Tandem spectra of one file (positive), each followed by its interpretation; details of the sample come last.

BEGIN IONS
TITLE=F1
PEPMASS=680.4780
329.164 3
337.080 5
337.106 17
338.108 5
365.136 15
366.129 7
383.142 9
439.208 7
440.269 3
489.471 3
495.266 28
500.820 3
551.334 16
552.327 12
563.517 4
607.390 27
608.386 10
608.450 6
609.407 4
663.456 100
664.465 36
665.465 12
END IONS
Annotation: [M+NH4]+ of C42H63O4P; best candidate, uncertain: Tris(2,4-di-tert-butylphenyl)phosphate, CC(C)(C)c1ccc(OP(=O)(Oc2ccc(C(C)(C)C)cc2C(C)(C)C)Oc2ccc(C(C)(C)C)cc2C(C)(C)C)c(C(C)(C)C)c1. Eluted at 6.3 min.
Peak formulas, by exact mass: m/z 663.456 C42H64O4P+ (NH3 lost); m/z 609.407 C38H58O4P+ (C4H9N lost); m/z 608.386 C37H55NO4P+ (C5H12 lost); m/z 607.390 C38H56O4P+ (C4H11N lost); m/z 563.517 C40H67O+; m/z 495.266 C30H40O4P+; m/z 383.142 C22H24O4P+
Chance of each structure for C42H63O4P [M+NH4]+: Tris(2,4-di-tert-butylphenyl)phosphate, CC(C)(C)c1ccc(OP(=O)(Oc2ccc(C(C)(C)C)cc2C(C)(C)C)Oc2ccc(C(C)(C)C)cc2C(C)(C)C)c(C(C)(C)C)c1, p=0.61; none of these, p=0.39

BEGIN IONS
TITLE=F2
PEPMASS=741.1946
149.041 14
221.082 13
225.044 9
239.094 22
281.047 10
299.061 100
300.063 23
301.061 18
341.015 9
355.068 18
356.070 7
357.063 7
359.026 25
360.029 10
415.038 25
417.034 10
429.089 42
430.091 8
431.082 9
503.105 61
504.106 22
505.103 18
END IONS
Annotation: Likely siloxane background ion. A better scan would help confirm this. Eluted at 6.4 min.

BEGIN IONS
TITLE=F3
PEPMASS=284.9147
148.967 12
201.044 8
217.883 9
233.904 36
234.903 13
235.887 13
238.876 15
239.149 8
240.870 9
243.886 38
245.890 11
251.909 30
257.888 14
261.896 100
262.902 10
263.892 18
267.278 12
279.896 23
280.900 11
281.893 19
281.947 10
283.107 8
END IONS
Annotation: Likely inorganic or metal-containing ion. A better scan would help confirm this. Eluted at 6.5 min.

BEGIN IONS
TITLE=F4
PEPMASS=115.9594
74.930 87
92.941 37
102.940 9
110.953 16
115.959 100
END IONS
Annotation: Likely inorganic or metal-containing ion. Eluted at 6.7 min.

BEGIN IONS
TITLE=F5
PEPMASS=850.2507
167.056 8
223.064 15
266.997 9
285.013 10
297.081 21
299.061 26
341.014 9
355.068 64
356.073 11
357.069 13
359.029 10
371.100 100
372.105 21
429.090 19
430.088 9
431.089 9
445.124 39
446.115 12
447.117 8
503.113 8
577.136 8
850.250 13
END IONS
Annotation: Likely siloxane background ion. A better scan would help confirm this. Eluted at 6.8 min.

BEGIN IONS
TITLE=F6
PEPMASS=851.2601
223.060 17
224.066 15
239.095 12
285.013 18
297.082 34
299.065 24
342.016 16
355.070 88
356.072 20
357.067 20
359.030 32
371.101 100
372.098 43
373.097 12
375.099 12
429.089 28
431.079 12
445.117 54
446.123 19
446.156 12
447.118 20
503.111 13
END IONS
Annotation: Likely siloxane background ion. Eluted at 6.8 min.

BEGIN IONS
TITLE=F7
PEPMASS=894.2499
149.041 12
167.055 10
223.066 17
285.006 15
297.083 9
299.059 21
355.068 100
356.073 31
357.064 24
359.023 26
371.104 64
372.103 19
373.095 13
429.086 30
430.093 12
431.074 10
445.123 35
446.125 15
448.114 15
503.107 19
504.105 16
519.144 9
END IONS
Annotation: Likely siloxane background ion. A better scan would help confirm this. Eluted at 6.8 min.

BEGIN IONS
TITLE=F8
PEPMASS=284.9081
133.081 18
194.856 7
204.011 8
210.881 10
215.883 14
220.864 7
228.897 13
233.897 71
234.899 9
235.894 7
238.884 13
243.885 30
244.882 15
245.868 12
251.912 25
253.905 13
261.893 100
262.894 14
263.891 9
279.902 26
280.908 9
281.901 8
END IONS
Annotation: Likely inorganic or metal-containing ion. Eluted at 7.0 min.

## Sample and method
Organism: Homo sapiens
Mass spectrometer: maXis
Run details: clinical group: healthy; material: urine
Dataset: DrugMetabolism
MassIVE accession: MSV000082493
